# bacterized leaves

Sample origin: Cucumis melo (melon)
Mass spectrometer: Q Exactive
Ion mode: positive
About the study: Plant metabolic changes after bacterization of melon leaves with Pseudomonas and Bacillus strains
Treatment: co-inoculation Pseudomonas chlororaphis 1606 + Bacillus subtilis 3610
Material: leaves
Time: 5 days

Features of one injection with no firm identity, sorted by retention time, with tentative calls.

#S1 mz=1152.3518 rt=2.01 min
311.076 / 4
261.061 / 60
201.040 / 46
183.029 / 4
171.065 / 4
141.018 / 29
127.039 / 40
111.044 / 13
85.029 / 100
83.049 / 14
Fragments with one fitting formula: 127.039 C6H7O3+, 111.044 C6H7O2+, 85.029 C4H5O2+, 83.049 C5H7O+.

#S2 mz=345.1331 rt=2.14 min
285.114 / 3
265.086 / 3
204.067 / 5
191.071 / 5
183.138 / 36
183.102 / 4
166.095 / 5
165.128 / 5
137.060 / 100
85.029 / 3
Tentative formulas, best first: C19H21O6+ (score 0.48, explains 84%).

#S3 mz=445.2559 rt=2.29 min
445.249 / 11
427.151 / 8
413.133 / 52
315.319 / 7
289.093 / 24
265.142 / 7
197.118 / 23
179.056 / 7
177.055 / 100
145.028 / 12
Tentative composition C21H37N2O8+. This ion alone may not settle the call. Estimated probability 0.86.
Annotated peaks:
- 289.093 = C12H17O8+
- 197.118 = C11H17O3+
- 179.056 = C6H11O6+
- 177.055 = C10H9O3+
- 145.028 = C9H5O2+

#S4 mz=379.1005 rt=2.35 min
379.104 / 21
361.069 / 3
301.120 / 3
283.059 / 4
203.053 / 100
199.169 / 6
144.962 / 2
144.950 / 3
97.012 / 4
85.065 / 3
[M+Na]+ of C16H20O9; a weak lead is O=C(O)CC(=O)OCC1OC(OCc2ccccc2)C(O)C(O)C1O or something close to it. This ion alone may not settle the call. Estimated probability 0.51.
Annotated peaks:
- 379.104 = precursor
- 203.053 = C6H12NaO6+

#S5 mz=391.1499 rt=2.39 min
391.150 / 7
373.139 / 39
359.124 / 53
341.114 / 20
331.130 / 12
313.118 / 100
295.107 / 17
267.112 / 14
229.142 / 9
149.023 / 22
C19H23N2O7+; most likely C19H22N2O7 as [M+H]+. No structure assigned. Estimated probability 0.86.
Possible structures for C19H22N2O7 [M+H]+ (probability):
- 16% Cc1c(C=O)[nH]c(Cc2[nH]c(C(=O)O)c(C)c2CCC(=O)O)c1CCC(=O)O
- 84% other
Annotated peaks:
- 391.150 = precursor
- 373.139 = C19H21N2O6+ loss of H2O
- 359.124 = C18H19N2O6+ loss of CH4O
- 341.114 = C18H17N2O5+ loss of CH6O2
- 331.130 = C17H19N2O5+ loss of C2H4O2
- 313.118 = C17H17N2O4+ loss of C2H6O3
- 295.107 = C17H15N2O3+ loss of C2H8O4
- 267.112 = C16H15N2O2+
- 149.023 = C8H5O3+

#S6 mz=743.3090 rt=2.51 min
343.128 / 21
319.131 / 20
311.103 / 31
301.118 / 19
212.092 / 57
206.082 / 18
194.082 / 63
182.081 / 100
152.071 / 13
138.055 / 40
Fragments with one fitting formula: 152.071 C8H10NO2+, 138.055 C7H8NO2+.

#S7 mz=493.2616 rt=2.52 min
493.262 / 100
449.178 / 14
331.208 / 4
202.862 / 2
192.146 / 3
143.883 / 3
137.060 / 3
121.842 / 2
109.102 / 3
The ion is C21H42NaO11+. This ion alone may not settle the call.

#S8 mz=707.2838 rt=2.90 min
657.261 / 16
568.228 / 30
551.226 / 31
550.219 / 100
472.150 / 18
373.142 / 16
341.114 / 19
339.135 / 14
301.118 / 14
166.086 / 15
Unknown.
